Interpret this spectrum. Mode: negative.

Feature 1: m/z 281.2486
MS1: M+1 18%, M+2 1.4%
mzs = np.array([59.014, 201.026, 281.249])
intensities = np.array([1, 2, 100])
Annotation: The ion is C18H33O2-. It comes off at 266 s. Energy setting: 30.

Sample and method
Source: Homo sapiens
Mass spectrometer: Thermo Q Exactive Orbitrap
Study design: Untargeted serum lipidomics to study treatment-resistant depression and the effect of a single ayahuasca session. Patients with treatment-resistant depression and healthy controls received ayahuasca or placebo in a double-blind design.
Clinical group: healthy control
Material: blood serum
Sample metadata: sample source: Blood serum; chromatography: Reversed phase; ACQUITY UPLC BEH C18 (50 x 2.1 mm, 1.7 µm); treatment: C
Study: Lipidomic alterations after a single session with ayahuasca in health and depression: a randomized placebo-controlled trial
